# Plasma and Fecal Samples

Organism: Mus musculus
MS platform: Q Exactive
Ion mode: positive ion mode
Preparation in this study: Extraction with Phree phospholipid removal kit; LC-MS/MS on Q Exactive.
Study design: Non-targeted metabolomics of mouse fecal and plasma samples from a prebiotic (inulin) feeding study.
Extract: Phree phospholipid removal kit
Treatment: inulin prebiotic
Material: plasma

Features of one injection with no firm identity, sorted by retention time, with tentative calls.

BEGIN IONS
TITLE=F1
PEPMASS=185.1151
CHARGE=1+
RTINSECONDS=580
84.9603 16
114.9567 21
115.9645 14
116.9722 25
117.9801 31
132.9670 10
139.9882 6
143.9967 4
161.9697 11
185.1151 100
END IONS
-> Reads as inorganic or metal-containing ion.

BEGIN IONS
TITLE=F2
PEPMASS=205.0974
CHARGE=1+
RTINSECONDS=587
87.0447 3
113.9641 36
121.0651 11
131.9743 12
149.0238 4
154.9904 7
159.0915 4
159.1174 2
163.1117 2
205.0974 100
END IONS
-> Best ion formula, uncertain: C11H13N2O2+. The call may need more than this one scan.

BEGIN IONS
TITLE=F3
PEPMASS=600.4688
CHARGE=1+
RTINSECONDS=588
85.1018 14 C6H13+
87.0442 6 C4H7O2+
89.0603 100 C4H9O2+
117.0915 8 C6H13O2+
133.0861 62 C6H13O3+
177.1117 23 C8H17O4+
257.2484 10 C16H33O2+
415.2547 7 C18H39O10+
510.4153 11 C30H56NO5+
600.4728 9 precursor
END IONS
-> Likely Polidocanol, CCCCCCCCCCCCOCCOCCOCCOCCOCCOCCOCCOCCOCCO or a close isomer (C30H62O10, [M+NH4]+). Class: Organooxygen compounds.
Ranked candidates for C30H62O10 [M+NH4]+: Polidocanol, CCCCCCCCCCCCOCCOCCOCCOCCOCCOCCOCCOCCOCCO (0.84); not listed (0.16)

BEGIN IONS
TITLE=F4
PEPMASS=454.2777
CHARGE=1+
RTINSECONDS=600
81.0191 100 CH5O4+
94.0269 45 C3H5NNaO+
136.0734 14 C6H11NNaO+
164.1049 15 C8H15NNaO+
178.1205 17 C9H17NNaO+
220.1674 19 C12H23NNaO+
221.1752 17 C11H25O4+
250.1776 30 C13H25NNaO2+
266.1727 67 C13H25NNaO3+
413.2659 14
END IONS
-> Best ion formula, uncertain: C22H41NNaO7+.

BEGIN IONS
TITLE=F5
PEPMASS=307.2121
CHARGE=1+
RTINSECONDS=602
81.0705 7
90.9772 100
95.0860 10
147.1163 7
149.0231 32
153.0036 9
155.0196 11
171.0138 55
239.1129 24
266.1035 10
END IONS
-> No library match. No confident formula.

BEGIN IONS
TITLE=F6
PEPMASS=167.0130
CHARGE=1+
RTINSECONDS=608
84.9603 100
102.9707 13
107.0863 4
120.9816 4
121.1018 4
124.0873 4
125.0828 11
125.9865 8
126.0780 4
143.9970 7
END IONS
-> Reads as inorganic or metal-containing ion.

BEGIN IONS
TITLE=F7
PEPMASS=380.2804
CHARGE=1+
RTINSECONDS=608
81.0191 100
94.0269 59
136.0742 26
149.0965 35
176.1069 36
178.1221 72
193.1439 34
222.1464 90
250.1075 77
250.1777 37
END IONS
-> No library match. No confident formula.

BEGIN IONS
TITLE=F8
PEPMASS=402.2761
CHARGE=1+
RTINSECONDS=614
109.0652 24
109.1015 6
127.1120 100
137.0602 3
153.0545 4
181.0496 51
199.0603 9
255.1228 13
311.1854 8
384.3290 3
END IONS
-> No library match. Formula candidates: C21H41NO4P+ 0.11.

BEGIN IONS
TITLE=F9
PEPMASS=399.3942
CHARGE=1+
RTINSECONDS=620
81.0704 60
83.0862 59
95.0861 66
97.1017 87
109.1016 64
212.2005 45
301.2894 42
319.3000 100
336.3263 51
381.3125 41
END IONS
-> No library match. Formula candidates: C24H51N2O2+ 0.37.

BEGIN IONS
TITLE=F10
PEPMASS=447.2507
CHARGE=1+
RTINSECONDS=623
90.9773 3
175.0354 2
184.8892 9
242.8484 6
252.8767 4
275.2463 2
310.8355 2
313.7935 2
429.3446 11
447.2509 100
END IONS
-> Composition C27H36NaO4+; not identified further. This ion alone may not settle the call.

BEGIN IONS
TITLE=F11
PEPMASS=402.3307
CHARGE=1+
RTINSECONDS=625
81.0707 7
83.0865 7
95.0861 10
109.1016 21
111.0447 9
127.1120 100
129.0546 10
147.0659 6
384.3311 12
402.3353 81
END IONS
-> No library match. No confident formula.

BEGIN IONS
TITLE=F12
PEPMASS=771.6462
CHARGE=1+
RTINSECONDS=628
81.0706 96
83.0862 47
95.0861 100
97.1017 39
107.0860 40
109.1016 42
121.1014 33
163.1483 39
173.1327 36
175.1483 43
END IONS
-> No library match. No confident formula.

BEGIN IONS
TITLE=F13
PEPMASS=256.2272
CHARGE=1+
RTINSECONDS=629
81.0705 61 C6H9+
83.0862 48 C6H11+
95.0861 97 C7H11+
97.1016 78 C7H13+
105.0703 39 C8H9+
109.1015 57 C8H13+
121.1012 47 C9H13+
203.1796 82 C15H23+
215.1377 100
221.1902 50 C15H25O+
END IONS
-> Composition C15H30NO2+; not identified further.

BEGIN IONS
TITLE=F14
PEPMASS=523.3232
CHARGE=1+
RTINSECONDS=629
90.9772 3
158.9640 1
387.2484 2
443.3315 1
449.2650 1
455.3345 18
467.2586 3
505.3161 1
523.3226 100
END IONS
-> C27H48NaO8+; most likely C27H48O8 as [M+Na]+. No structure assigned. This ion alone may not settle the call.

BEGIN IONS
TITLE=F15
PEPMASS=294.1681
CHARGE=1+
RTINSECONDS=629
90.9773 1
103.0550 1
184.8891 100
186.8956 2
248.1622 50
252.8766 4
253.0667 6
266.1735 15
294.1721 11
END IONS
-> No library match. No confident formula. Losses from the precursor: CO to 266.1735, CH2O2 to 248.1622.

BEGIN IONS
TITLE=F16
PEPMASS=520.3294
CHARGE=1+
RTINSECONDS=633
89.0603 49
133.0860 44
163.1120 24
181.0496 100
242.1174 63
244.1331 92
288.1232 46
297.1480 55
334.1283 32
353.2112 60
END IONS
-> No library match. No confident formula.

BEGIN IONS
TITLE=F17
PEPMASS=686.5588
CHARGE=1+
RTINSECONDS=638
81.0705 45 C6H9+
95.0861 46 C7H11+
109.1016 25 C8H13+
121.1016 18 C9H13+
279.2318 28 C18H31O2+
337.2734 67
353.2686 32 C21H37O4+
371.2793 35 C21H39O5+
615.4996 25 C39H67O5+
633.5092 100 C39H69O6+
END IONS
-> Best ion formula, uncertain: C39H76NO8+.

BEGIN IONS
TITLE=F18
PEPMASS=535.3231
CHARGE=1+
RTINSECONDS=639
76.9171 2
81.0708 3 C6H9+
83.0865 3 C6H11+
89.0600 2
95.0860 4 C7H11+
253.1415 4 C12H22NaO4+
312.3187 2
326.8539 2
479.2628 4 C24H40NaO8+
535.3239 100 precursor
END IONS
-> C28H48NaO8+; most likely C28H48O8 as [M+Na]+. No structure assigned. This ion alone may not settle the call.

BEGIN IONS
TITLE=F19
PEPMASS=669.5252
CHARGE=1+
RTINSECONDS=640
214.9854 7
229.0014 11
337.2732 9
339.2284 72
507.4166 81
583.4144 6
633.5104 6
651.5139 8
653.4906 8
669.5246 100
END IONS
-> Best ion formula, uncertain: C34H73N2O10+. This ion alone may not settle the call.

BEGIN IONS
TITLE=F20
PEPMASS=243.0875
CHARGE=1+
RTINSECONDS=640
120.0555 1 C6H6N3+
161.0823 11 C8H9N4+
172.0870 17 C10H10N3+
179.0930 3
198.0664 2 C11H8N3O+
200.0814 4
202.1089 17
216.0769 16 C11H10N3O2+
220.1193 8
243.0878 100 precursor
END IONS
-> Likely lumichrome, Cc1cc2nc3[nH]c(=O)[nH]c(=O)c3nc2cc1C (C12H10N4O2, [M+H]+). Class: Pteridines and derivatives.
Ranked candidates for C12H10N4O2 [M+H]+: lumichrome, Cc1cc2nc3[nH]c(=O)[nH]c(=O)c3nc2cc1C (0.77); Cc1cc2nc3[nH]c(=O)c(=O)[nH]c3nc2cc1C (0.04); 1,8-dimethylbenzo[g]pteridine-2,4-dione, Cc1ccc2nc3c(=O)[nH]c(=O)n(C)c3nc2c1 (0.04); not listed (0.15)

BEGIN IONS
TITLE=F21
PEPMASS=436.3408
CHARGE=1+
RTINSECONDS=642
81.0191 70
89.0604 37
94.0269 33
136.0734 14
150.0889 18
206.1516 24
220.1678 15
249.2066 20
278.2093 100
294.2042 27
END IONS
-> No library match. No confident formula.

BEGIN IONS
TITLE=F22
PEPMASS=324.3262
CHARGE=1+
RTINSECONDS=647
81.0705 30 C6H9+
83.0862 49 C6H11+
95.0861 32 C7H11+
97.1018 41 C7H13+
109.1015 21 C8H13+
121.1013 21 C9H13+
135.1170 24 C10H15+
289.2885 25
307.2996 30 C21H39O+
324.3259 100 precursor
END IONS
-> Likely the lipid FA 21:1 amide (C21H41NO, [M+H]+).

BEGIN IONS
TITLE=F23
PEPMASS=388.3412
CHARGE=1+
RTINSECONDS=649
83.0497 6 C5H7O+
89.0603 12
101.0602 36 C5H9O2+
111.0445 56 C6H7O2+
129.0549 100 C6H9O3+
133.0862 9
147.0653 84 C6H11O4+
241.1799 5
259.1906 5 C14H27O4+ from *OC(=O)CCCCC(=O)OCC(CC)CCCC
371.2288 3
END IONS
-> Likely Di(2-ethylhexyl) adipate, CCCCC(CC)COC(=O)CCCCC(=O)OCC(CC)CCCC (C22H42O4, [M+NH4]+). A better scan would help confirm this.
Ranked candidates for C22H42O4 [M+NH4]+: Di(2-ethylhexyl) adipate, CCCCC(CC)COC(=O)CCCCC(=O)OCC(CC)CCCC (0.72); not listed (0.28)

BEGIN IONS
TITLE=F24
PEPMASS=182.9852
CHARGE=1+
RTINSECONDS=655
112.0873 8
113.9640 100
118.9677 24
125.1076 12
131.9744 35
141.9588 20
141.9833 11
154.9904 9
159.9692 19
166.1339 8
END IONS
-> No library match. No confident formula.

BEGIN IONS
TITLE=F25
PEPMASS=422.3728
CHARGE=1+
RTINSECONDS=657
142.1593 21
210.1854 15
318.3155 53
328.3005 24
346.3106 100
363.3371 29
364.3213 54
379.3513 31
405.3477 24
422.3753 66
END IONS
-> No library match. No confident formula. Losses from the precursor: NH3 to 405.3477.

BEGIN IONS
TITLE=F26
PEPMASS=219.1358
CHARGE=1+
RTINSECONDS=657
110.0717 29 C5H8N3+
112.0874 22 C5H10N3+
136.0871 40 C7H10N3+
137.0822 31 C6H9N4+
151.0976 20 C7H11N4+
161.0821 28 C8H9N4+
177.1137 34
178.1085 46 C8H12N5+
202.1089 32 C10H12N5+
219.1357 100 precursor
END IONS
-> Best ion formula, uncertain: C10H15N6+.

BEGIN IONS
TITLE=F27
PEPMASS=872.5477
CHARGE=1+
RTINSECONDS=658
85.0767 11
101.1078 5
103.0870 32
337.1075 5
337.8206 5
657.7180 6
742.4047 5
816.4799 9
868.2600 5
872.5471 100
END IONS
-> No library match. No confident formula.

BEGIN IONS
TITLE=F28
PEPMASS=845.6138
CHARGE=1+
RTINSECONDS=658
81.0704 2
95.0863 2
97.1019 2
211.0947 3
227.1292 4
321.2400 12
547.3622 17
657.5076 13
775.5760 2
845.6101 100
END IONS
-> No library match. No confident formula.

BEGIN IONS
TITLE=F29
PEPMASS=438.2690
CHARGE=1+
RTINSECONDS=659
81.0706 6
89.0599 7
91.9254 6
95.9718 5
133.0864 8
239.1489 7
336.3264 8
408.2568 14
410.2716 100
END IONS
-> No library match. No confident formula.

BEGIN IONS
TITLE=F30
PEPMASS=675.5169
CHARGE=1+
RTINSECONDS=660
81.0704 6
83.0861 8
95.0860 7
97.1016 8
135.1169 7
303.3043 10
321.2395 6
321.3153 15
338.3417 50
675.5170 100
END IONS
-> Best ion formula, uncertain: C39H72NaO7+. This ion alone may not settle the call.
